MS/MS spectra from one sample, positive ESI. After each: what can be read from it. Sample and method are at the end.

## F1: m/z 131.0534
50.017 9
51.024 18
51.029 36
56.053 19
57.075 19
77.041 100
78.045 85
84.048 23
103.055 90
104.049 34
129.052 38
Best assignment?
Ion formula probably C5H8NO3+. The selected precursor is its M+1 isotope peak. Eluted at 35.0 min.

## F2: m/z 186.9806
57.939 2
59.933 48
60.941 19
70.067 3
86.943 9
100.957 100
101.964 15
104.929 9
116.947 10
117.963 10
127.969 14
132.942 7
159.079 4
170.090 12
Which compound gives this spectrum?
Reads as inorganic or metal-containing ion. Eluted at 35.0 min.

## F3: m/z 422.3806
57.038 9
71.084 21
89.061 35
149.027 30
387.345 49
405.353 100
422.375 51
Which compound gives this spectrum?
Losses from the precursor: NH3 to 405.353, H2O + NH3 to 387.345. Formula: undetermined. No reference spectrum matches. Eluted at 35.1 min.

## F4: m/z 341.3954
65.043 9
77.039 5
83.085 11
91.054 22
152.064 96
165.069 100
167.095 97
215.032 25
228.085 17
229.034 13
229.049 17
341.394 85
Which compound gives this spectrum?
By mass alone: 83.085 C6H11+, 77.039 C6H5+. Formula: undetermined. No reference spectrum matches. Eluted at 35.2 min.

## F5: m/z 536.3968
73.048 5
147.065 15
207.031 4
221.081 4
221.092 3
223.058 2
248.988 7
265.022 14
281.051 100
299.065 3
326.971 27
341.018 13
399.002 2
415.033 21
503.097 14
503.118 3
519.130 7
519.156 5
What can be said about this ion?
Reads as siloxane background ion. Eluted at 35.3 min.

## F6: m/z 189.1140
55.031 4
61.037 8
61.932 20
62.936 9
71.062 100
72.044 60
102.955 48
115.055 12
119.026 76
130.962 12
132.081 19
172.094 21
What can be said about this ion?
By mass alone: 132.081 C9H10N+. Formula: undetermined. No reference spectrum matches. Eluted at 35.3 min.

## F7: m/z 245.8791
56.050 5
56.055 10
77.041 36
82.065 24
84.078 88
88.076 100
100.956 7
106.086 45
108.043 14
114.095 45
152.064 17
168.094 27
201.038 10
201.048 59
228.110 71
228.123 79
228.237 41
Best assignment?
Formula: undetermined. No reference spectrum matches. Eluted at 35.3 min.

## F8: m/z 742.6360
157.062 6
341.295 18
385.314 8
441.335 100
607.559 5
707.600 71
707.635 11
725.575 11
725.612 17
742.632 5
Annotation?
Losses from the precursor: NH3 to 725.612, H2O + NH3 to 707.600. Formula: undetermined. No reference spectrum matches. Eluted at 35.4 min.

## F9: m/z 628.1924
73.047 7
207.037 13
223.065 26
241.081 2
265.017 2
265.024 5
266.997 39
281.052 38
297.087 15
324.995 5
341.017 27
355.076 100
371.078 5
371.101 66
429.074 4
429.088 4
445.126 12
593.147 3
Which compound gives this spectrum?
Reads as siloxane background ion. Eluted at 35.4 min.

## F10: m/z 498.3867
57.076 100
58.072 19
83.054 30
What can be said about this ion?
Ion formula probably C29H53O6+. The selected precursor is its M+1 isotope peak. Eluted at 35.6 min.

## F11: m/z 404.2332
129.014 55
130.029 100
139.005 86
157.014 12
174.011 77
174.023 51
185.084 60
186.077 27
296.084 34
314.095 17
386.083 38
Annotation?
Ion formula probably C25H30N3O2+. Eluted at 35.6 min.
Fragment ions: 185.084 = C12H11NO+•

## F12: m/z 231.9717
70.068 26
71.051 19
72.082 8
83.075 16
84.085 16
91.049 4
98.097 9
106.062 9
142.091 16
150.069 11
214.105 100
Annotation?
Formula: undetermined. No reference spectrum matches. Eluted at 35.7 min.

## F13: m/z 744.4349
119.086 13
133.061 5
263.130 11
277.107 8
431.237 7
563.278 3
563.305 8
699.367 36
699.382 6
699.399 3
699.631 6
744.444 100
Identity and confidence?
Losses from the precursor: C2H7N to 699.382. By mass alone: 119.086 C9H11+. Formula: undetermined. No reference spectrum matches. Eluted at 35.8 min.

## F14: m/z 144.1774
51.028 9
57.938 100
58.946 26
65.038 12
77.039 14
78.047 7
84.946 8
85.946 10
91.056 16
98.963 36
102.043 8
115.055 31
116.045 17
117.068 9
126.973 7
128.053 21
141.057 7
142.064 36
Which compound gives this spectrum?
Formula: undetermined. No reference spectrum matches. Eluted at 35.8 min.

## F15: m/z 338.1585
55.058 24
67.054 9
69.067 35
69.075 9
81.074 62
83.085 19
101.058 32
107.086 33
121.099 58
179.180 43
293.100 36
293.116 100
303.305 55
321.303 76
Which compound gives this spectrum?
By mass alone: 107.086 C8H11+, 83.085 C6H11+, 67.054 C5H7+. Formula: undetermined. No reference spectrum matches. Eluted at 35.9 min.

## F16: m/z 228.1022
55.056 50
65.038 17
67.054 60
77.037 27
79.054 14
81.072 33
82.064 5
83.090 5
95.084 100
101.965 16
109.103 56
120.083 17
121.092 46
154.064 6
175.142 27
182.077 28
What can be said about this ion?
By mass alone: 79.054 C6H7+, 67.054 C5H7+, 65.038 C5H5+. Formula: undetermined. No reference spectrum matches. Eluted at 35.9 min.

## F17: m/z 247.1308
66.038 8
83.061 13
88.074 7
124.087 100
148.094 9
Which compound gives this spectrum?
By mass alone: 83.061 C4H7N2+. Tentative formulas, best first: C11H15N6O+ (75% of fragment height). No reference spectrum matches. Eluted at 35.9 min.

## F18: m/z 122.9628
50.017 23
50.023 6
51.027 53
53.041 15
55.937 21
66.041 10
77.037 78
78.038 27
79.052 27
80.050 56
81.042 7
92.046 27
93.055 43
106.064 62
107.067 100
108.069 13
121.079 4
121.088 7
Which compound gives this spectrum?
Formula: undetermined. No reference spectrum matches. Eluted at 35.9 min.

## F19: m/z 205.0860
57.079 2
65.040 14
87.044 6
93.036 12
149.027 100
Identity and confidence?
C12H13O3+; most likely C12H12O3 as [M+H]+. No structure assigned. Some main peaks are unassigned, so the spectrum may be mixed. Eluted at 36.1 min.

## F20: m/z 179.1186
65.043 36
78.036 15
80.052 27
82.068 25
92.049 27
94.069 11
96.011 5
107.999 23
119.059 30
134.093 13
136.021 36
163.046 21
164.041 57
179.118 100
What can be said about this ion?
Ion formula probably C10H15N2O+. Some main peaks are unassigned, so the spectrum may be mixed. Eluted at 36.1 min.

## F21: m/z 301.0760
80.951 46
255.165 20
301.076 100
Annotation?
Ion formula probably C18H15NaOP+. This ion alone may not settle the call. Eluted at 36.2 min.

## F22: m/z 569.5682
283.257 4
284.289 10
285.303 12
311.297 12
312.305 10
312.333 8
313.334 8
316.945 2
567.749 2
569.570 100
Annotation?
The ion is C36H74NO3+. Class: Fatty Acyls. The selected precursor is its M+1 isotope peak. Eluted at 36.2 min.

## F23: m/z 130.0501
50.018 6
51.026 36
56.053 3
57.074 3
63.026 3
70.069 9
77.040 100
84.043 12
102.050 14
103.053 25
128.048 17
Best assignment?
The ion is C5H8NO3+. Some main peaks are unassigned, so the spectrum may be mixed. Eluted at 36.3 min.

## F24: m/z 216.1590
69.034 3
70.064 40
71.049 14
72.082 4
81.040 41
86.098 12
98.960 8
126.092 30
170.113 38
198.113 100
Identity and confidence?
Ion formula probably C11H22NO3+. Eluted at 36.3 min.

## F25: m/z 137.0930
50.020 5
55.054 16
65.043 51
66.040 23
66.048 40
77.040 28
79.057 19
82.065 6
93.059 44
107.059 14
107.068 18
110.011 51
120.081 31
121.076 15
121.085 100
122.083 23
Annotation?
By mass alone: 121.076 C7H9N2+, 82.065 C5H8N+, 55.054 C4H7+. Formula: undetermined. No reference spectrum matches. Eluted at 36.3 min.

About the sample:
Source given for the study: vinegar
MS platform: Agilent 5977B,  TripleTOF5600
Material: commercial vinegar
Data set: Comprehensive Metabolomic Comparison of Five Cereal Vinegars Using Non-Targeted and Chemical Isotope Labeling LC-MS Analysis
